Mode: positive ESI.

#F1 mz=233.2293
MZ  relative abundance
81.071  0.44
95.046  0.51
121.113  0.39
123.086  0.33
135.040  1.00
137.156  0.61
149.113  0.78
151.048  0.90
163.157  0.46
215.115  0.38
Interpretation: Tentative composition C17H29+. This scan alone may not settle the call. Much of the strong signal is not assigned to this ion. Eluted at 9.4 min.

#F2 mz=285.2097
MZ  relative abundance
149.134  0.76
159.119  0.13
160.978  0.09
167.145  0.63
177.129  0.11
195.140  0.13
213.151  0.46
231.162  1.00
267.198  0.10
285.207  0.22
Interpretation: Fragments: 231.162 C12H23O4+, 149.134 C11H17+. Ion C16H29O4+, likely [M+H]+ of C16H28O4; structure open. Eluted at 7.5 min.
Chance of each structure for C16H28O4 [M+H]+: 1,6-dioxacyclooctadecane-7,18-dione, O=C1CCCCCCCCCCC(=O)OCCCCO1, p=0.17; 3-methyl-1,5-dioxacycloheptadecane-6,17-dione, CC1COC(=O)CCCCCCCCCCC(=O)OC1, p=0.16; something else, p=0.67

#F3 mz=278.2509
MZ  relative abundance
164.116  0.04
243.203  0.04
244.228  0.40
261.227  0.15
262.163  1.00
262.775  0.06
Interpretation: Tentative composition C18H32NO+. This scan alone may not settle the call. Much of the strong signal is not assigned to this ion. Eluted at 9.3 min.

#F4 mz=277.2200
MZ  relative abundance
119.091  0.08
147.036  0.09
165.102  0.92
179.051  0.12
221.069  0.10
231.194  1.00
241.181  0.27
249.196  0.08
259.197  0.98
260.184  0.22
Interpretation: Tentative composition C18H29O2+. This scan alone may not settle the call. Much of the strong signal is not assigned to this ion. Eluted at 8.9 min.

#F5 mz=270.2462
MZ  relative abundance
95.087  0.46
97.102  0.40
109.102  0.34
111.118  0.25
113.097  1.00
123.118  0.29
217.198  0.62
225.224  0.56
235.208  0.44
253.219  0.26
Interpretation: Tentative composition C16H32NO2+. This scan alone may not settle the call. Eluted at 9.3 min.

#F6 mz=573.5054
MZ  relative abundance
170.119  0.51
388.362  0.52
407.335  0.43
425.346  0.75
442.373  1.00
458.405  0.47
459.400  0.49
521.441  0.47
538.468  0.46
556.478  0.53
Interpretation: Peaks explained: 556.478 C36H62NO3+, 442.373 C29H48NO2+, 388.362 C26H46NO+. Tentative composition C36H65N2O3+. Eluted at 9.2 min.

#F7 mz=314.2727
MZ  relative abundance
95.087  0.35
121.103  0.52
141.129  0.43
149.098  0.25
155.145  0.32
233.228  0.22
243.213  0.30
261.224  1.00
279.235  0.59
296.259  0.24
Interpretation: Tentative composition C18H36NO3+. Another ion of the same compound would help confirm this. Eluted at 8.6 min.

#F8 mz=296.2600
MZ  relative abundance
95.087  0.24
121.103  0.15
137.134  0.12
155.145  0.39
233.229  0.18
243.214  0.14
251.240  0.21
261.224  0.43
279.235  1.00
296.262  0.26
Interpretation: Assigned ions: 279.235 C18H31O2+, 261.224 C18H29O+. Tentative composition C18H34NO2+. Eluted at 8.5 min.

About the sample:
Organism: Mus musculus
Acquired on: LTQ Orbitrap Velos
Preparation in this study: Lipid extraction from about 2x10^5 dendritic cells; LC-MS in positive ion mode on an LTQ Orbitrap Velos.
Material: dendritic cells
Treatment: untreated
Time: 0 h
Method: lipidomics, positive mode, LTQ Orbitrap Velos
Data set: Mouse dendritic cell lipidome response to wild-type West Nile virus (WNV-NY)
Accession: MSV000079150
